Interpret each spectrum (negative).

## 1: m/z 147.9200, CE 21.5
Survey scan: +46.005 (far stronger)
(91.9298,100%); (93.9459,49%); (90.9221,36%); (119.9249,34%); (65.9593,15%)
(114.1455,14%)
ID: Likely inorganic or metal-containing ion. Estimated probability 0.80. It comes off at 79 s.

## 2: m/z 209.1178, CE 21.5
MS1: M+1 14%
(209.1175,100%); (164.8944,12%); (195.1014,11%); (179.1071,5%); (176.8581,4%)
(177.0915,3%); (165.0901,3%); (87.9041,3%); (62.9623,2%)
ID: Ion formula probably C12H17O3-. This scan alone may not settle the call. It comes off at 80 s.

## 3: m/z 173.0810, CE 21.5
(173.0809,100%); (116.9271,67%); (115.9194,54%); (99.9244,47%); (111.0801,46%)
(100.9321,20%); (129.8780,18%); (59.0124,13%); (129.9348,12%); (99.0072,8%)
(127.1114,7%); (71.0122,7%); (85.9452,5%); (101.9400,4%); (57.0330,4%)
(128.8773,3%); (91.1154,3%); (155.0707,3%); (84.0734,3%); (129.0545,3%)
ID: Likely inorganic or metal-containing ion. Estimated probability 0.80. The spectrum may be mixed. It comes off at 80 s.

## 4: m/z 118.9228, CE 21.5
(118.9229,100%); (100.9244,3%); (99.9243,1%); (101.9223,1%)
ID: Likely inorganic or metal-containing ion. Estimated probability 0.80. The spectrum may be mixed. It comes off at 81 s.

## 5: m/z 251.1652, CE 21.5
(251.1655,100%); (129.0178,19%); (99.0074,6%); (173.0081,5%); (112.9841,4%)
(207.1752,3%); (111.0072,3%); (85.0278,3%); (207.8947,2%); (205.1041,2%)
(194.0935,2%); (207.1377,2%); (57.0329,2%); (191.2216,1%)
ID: Ion formula probably C15H23O3-. The spectrum may be mixed. It comes off at 81 s.

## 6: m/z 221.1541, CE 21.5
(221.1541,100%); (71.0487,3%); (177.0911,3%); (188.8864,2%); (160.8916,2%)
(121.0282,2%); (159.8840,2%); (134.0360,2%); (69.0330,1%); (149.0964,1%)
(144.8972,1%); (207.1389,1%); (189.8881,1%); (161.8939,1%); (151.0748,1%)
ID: Ion formula probably C14H21O2-. May be an in-source fragment. The spectrum may be mixed. It comes off at 81 s.

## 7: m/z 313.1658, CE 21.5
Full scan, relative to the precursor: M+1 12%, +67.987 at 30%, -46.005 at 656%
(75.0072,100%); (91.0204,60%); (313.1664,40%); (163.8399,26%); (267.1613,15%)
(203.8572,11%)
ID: Ion formula probably C16H25O6-. It comes off at 81 s.

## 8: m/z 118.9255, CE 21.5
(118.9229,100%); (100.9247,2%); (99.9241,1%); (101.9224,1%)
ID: Likely inorganic or metal-containing ion. Estimated probability 0.80. The spectrum may be mixed. It comes off at 81 s.

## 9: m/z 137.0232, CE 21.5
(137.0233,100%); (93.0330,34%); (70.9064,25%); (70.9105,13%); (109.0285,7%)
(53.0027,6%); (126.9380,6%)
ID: Precursor loses CO2 to 93.0330. The spectrum may be mixed. It comes off at 82 s.

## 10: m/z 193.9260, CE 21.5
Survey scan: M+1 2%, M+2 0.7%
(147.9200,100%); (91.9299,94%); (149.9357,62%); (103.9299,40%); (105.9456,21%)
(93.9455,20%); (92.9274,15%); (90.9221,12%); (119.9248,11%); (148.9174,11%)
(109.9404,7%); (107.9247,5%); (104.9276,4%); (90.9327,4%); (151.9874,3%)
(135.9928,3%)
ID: Likely inorganic or metal-containing ion. Estimated probability 0.80. It comes off at 82 s.

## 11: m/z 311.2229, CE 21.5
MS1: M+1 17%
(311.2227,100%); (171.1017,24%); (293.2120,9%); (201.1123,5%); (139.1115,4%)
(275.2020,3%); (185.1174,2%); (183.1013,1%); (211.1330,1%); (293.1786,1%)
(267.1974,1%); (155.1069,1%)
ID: Ion C18H31O4-, likely [M-H]- of C18H32O4; structure open. Estimated probability 0.99. It comes off at 82 s.
Structure candidates for C18H32O4 [M-H]-, most likely first: CCCCCC1OC1CC1OC1CCCCCCCC(=O)O, p=18%; none of these, p=82%
Peak formulas, by exact mass: 171.1017 C9H15O3-; 185.1174 C10H17O3-; 201.1123 C10H17O4-; 275.2020 C18H27O2-; 293.2120 C18H29O3-; 311.2227 C18H31O4- (precursor)

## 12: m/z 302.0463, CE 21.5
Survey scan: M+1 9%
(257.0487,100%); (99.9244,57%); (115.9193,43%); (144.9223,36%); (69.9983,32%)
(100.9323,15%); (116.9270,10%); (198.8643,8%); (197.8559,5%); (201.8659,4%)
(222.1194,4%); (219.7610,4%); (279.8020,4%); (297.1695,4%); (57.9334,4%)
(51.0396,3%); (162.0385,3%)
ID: Likely inorganic or metal-containing ion. Estimated probability 0.80. It comes off at 82 s.

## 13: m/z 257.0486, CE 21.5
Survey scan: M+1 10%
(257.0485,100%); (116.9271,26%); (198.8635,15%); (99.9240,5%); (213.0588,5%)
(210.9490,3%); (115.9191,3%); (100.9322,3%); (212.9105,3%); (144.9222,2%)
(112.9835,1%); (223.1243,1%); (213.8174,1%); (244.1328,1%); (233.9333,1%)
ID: Likely inorganic or metal-containing ion. Estimated probability 0.80. It comes off at 82 s.

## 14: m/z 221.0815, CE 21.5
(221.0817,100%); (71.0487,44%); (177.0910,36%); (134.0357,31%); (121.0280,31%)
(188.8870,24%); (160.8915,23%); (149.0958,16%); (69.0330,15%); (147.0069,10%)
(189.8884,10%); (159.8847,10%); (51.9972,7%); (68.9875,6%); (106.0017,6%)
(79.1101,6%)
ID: [M-H]- of C12H14O4; best candidate, uncertain: Monobutyl phthalate, CCCCOC(=O)c1ccccc1C(=O)O. The spectrum may be mixed. It comes off at 83 s.

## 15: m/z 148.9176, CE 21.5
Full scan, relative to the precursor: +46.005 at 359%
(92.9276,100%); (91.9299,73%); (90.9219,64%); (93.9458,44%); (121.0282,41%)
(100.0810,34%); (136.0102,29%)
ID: Likely inorganic or metal-containing ion. Estimated probability 0.80. It comes off at 83 s.

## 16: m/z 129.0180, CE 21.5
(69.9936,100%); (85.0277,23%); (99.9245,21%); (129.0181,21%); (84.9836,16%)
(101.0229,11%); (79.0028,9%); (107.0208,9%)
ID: Likely inorganic or metal-containing ion. This scan alone may not settle the call. Estimated probability 0.78. The spectrum may be mixed. It comes off at 83 s.

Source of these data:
Source: Solanum lycopersicum
Instrument: Thermo Q Exactive Plus Orbitrap
Study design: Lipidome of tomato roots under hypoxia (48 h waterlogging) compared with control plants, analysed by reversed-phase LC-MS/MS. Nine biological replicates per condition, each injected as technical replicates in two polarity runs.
Method: C30 reversed phase, negative mode
Treatment: control (no waterlogging)
Strain: Moneymaker
Extract: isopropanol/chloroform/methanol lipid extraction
Material: roots
Data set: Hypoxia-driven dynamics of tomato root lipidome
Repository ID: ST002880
